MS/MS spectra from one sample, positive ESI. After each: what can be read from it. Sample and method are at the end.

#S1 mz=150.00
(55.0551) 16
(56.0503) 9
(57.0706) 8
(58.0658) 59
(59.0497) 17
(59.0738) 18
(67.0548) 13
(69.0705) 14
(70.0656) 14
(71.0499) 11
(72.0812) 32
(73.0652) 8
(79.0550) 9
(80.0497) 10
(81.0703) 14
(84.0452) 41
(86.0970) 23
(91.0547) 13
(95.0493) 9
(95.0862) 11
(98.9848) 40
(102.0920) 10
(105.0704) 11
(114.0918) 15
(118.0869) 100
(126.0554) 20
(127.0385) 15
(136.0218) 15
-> Not annotated. Observed at 604 s.

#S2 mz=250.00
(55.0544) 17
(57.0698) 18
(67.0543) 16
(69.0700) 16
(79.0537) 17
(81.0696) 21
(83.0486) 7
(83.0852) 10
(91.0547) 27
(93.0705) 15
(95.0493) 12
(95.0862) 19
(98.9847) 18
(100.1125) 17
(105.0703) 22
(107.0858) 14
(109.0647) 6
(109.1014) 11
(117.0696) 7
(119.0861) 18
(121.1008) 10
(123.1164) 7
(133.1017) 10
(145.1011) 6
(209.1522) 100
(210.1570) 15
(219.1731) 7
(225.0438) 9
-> Fragments with one fitting formula: 95.0493 C6H7O+, 67.0543 C5H7+, 55.0544 C4H7+. Observed at 605 s.

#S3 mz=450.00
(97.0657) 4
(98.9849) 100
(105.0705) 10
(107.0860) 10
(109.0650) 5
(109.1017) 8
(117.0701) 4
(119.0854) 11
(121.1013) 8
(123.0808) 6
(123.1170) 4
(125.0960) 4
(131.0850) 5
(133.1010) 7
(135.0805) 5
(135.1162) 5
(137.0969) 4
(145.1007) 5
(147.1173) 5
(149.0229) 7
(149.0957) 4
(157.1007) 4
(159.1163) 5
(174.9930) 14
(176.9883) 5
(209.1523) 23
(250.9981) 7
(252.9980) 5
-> Fragments with one fitting formula: 119.0854 C9H11+, 109.1017 C8H13+, 109.0650 C7H9O+, 107.0860 C8H11+. Observed at 605 s.

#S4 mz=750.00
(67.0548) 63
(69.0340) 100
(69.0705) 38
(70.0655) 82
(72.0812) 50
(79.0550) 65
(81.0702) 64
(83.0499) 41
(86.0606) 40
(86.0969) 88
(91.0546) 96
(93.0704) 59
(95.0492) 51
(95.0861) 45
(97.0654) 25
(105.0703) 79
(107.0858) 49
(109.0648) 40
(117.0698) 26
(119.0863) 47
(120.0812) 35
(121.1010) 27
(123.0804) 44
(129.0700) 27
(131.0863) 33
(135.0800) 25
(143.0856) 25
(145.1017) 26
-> Fragments with one fitting formula: 143.0856 C11H11+, 129.0700 C10H9+, 120.0812 C8H10N+, 117.0698 C9H9+, 109.0648 C7H9O+, 107.0858 C8H11+, 105.0703 C8H9+, 95.0492 C6H7O+, 91.0546 C7H7+, 86.0969 C5H12N+, 86.0606 C4H8NO+, 81.0702 C6H9+, 72.0812 C4H10N+, 70.0655 C4H8N+, 69.0340 C4H5O+. Observed at 605 s.

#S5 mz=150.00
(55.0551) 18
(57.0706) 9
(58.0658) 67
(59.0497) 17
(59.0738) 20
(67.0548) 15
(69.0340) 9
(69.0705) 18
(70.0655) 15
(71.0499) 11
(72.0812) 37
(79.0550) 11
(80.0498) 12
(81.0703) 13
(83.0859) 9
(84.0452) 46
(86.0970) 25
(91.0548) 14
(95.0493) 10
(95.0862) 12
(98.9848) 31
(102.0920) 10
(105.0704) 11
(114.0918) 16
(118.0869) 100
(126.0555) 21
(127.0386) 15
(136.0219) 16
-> Unknown. Observed at 605 s.

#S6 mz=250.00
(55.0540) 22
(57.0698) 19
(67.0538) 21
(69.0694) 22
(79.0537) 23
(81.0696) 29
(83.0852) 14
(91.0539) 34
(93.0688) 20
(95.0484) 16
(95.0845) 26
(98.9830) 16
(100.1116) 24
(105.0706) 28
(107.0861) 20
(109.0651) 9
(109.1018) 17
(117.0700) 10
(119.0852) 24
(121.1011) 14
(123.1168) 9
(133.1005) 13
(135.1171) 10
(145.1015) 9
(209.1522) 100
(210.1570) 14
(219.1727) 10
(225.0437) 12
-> Fragments with one fitting formula: 55.0540 C4H7+. Observed at 605 s.

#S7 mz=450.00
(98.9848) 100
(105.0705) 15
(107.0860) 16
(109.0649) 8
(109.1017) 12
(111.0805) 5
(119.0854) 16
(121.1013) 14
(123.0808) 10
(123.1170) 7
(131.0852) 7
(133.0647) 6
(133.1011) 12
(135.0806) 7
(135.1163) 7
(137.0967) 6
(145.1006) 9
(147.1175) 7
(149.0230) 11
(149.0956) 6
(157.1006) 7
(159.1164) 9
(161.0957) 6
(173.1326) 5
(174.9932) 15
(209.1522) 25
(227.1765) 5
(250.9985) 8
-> Fragments with one fitting formula: 173.1326 C13H17+, 123.1170 C9H15+, 119.0854 C9H11+, 111.0805 C7H11O+, 109.1017 C8H13+, 109.0649 C7H9O+, 107.0860 C8H11+. Observed at 605 s.

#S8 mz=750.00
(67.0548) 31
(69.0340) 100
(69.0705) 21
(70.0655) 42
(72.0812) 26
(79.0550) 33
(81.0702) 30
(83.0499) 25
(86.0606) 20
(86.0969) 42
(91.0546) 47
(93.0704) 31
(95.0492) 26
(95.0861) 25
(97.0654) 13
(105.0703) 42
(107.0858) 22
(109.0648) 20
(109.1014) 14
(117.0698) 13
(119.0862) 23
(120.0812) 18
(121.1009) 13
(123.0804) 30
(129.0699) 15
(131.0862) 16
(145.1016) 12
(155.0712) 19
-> Fragments with one fitting formula: 129.0699 C10H9+, 120.0812 C8H10N+, 117.0698 C9H9+, 109.1014 C8H13+, 109.0648 C7H9O+, 107.0858 C8H11+, 105.0703 C8H9+, 95.0492 C6H7O+, 91.0546 C7H7+, 86.0969 C5H12N+, 86.0606 C4H8NO+, 81.0702 C6H9+, 72.0812 C4H10N+, 70.0655 C4H8N+, 69.0340 C4H5O+. Observed at 606 s.

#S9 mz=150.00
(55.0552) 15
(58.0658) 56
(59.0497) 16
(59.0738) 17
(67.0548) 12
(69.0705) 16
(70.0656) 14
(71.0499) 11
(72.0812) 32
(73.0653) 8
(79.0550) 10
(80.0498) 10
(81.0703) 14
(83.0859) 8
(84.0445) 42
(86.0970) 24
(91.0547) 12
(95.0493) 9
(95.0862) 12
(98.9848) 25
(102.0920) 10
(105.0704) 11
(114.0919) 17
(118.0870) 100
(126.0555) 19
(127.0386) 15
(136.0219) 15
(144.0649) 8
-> Not annotated. Observed at 606 s.

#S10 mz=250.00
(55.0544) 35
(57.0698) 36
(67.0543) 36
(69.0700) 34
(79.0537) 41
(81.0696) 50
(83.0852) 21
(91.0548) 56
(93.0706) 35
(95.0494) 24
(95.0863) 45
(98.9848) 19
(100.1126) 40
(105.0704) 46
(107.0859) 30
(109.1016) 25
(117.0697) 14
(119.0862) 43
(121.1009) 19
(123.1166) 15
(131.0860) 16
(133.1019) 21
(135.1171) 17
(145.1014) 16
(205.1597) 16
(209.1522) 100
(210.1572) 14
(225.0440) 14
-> Fragments with one fitting formula: 95.0494 C6H7O+, 67.0543 C5H7+, 55.0544 C4H7+. Observed at 606 s.

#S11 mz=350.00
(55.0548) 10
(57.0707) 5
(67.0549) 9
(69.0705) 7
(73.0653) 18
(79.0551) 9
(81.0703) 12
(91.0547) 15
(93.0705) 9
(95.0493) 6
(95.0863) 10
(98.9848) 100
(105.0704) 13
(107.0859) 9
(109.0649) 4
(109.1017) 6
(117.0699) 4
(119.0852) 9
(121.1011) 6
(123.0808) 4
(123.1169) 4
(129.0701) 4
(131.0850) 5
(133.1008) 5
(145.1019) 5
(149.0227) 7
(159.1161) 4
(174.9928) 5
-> Fragments with one fitting formula: 119.0852 C9H11+, 109.1017 C8H13+, 107.0859 C8H11+, 105.0704 C8H9+, 95.0493 C6H7O+, 91.0547 C7H7+, 81.0703 C6H9+, 73.0653 C4H9O+. Observed at 606 s.

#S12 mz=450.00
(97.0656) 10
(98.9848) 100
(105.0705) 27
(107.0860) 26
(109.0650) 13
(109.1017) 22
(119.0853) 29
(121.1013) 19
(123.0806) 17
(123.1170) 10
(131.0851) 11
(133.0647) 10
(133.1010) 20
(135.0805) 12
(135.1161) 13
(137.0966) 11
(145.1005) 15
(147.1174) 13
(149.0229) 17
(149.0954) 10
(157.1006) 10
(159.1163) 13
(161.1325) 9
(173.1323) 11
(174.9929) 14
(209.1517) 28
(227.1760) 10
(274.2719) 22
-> Fragments with one fitting formula: 173.1323 C13H17+, 161.1325 C12H17+, 147.1174 C11H15+, 137.0966 C9H13O+, 123.1170 C9H15+, 119.0853 C9H11+, 109.1017 C8H13+, 109.0650 C7H9O+, 107.0860 C8H11+. Observed at 606 s.

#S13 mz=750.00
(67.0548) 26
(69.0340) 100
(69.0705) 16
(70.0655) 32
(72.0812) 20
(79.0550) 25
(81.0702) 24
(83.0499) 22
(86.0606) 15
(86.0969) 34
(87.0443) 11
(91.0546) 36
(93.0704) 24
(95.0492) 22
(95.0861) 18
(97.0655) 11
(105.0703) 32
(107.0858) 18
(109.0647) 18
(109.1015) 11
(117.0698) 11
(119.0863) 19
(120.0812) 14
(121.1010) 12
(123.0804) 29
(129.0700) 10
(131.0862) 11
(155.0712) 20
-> Fragments with one fitting formula: 129.0700 C10H9+, 120.0812 C8H10N+, 117.0698 C9H9+, 109.1015 C8H13+, 109.0647 C7H9O+, 107.0858 C8H11+, 105.0703 C8H9+, 95.0492 C6H7O+, 91.0546 C7H7+, 87.0443 C4H7O2+, 86.0969 C5H12N+, 86.0606 C4H8NO+, 81.0702 C6H9+, 72.0812 C4H10N+, 70.0655 C4H8N+, 69.0340 C4H5O+. Observed at 607 s.

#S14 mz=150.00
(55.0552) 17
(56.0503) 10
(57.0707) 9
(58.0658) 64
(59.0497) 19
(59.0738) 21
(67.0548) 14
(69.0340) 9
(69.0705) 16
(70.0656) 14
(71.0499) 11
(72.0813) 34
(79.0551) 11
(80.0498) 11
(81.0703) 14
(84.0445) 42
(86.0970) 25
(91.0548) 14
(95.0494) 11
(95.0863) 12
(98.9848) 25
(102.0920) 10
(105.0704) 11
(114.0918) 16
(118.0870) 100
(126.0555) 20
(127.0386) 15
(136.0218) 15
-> No annotation. Observed at 607 s.

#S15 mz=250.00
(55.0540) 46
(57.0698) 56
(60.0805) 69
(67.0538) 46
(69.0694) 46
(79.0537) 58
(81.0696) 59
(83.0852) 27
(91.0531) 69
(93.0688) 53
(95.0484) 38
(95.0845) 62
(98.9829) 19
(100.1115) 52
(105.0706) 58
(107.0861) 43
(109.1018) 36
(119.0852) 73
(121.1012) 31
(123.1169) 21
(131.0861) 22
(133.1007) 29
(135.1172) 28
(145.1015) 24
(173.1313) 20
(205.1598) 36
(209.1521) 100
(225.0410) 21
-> Fragments with one fitting formula: 55.0540 C4H7+. Observed at 607 s.

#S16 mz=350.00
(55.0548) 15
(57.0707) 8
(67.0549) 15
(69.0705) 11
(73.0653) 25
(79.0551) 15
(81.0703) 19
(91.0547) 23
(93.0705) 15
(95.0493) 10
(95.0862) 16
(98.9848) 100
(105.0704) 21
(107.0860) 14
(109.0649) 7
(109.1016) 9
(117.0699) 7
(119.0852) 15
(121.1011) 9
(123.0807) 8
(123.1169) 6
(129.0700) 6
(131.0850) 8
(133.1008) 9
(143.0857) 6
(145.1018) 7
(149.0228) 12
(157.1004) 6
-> Fragments with one fitting formula: 143.0857 C11H11+, 129.0700 C10H9+, 123.1169 C9H15+, 119.0852 C9H11+, 117.0699 C9H9+, 109.1016 C8H13+, 109.0649 C7H9O+, 107.0860 C8H11+, 105.0704 C8H9+, 95.0493 C6H7O+, 91.0547 C7H7+, 81.0703 C6H9+, 73.0653 C4H9O+. Observed at 607 s.

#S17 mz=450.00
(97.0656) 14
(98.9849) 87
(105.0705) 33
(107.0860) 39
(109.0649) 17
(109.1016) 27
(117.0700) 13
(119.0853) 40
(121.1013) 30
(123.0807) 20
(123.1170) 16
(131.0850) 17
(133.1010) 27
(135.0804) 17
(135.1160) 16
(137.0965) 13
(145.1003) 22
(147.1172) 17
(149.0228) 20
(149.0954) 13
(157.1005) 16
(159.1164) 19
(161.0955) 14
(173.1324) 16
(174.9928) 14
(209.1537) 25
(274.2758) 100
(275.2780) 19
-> Fragments with one fitting formula: 173.1324 C13H17+, 147.1172 C11H15+, 137.0965 C9H13O+, 123.1170 C9H15+, 119.0853 C9H11+, 117.0700 C9H9+, 109.1016 C8H13+, 109.0649 C7H9O+, 107.0860 C8H11+. Observed at 607 s.

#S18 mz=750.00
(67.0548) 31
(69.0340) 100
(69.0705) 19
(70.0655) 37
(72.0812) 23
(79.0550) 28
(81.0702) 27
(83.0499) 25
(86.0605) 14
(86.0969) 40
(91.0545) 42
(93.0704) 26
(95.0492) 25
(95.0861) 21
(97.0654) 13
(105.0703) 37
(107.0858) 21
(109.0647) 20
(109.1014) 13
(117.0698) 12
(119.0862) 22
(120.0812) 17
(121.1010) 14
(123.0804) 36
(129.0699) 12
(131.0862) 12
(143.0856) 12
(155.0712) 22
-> Fragments with one fitting formula: 143.0856 C11H11+, 129.0699 C10H9+, 120.0812 C8H10N+, 117.0698 C9H9+, 109.1014 C8H13+, 109.0647 C7H9O+, 107.0858 C8H11+, 105.0703 C8H9+, 95.0492 C6H7O+, 93.0704 C7H9+, 91.0545 C7H7+, 86.0969 C5H12N+, 86.0605 C4H8NO+, 81.0702 C6H9+, 72.0812 C4H10N+, 70.0655 C4H8N+, 69.0340 C4H5O+. Observed at 607 s.

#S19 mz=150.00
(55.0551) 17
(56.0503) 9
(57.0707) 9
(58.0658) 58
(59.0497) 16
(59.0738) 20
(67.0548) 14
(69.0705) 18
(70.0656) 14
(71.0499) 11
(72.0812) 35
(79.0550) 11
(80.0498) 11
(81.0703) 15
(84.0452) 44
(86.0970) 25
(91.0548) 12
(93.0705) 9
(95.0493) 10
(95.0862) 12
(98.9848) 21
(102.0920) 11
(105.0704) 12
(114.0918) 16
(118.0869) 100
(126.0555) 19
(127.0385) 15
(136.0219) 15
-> Unassigned. Observed at 607 s.

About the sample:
Organism listed for the study: Water
This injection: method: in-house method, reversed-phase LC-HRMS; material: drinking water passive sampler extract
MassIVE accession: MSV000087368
